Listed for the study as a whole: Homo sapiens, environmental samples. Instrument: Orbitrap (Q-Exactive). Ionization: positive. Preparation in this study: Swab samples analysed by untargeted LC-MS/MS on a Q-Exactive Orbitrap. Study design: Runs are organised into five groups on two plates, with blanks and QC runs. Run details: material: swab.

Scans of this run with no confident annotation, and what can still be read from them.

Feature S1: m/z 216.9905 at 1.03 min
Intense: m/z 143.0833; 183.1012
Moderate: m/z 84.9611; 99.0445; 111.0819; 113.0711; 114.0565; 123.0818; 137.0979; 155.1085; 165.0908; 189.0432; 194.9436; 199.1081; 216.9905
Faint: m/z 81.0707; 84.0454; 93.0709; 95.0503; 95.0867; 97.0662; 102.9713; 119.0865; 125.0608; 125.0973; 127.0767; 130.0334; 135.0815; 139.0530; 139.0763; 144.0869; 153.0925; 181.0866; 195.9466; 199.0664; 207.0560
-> Unknown.

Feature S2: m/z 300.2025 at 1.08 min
Intense: m/z 89.0602 [C4H9O2+]; 133.0859 [C6H13O3+]; 283.1748 [C12H27O7+ loss of NH3]
Moderate: m/z 86.0978; 177.1146; 265.0089; 279.0164; 284.1826
Faint: m/z 87.0450; 90.0645; 99.0455; 102.0926; 114.0927; 129.1029; 130.1604; 134.0907; 151.0397; 170.0619; 178.1173; 197.1315; 199.1827; 239.1507; 241.1073; 246.9990; 261.0019; 267.0050; 268.9984; 269.1045
-> [M+NH4]+ of C12H26O7; best candidate, uncertain: Hexaethylene glycol, OCCOCCOCCOCCOCCOCCO. This scan alone may not settle the call.
Candidates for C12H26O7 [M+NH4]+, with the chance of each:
  Hexaethylene glycol, OCCOCCOCCOCCOCCOCCO (0.51)
  something else (0.49)

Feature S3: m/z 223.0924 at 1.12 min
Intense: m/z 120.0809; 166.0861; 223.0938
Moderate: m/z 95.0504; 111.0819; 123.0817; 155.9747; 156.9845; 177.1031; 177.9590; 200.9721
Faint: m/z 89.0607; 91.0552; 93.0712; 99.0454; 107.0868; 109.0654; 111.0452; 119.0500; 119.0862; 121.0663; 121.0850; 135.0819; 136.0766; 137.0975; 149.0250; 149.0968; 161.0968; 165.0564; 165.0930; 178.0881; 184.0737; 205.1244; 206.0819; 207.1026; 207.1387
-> Low-mass fragments fit 149.0968 C10H13O+, 119.0862 C9H11+, 109.0654 C7H9O+.
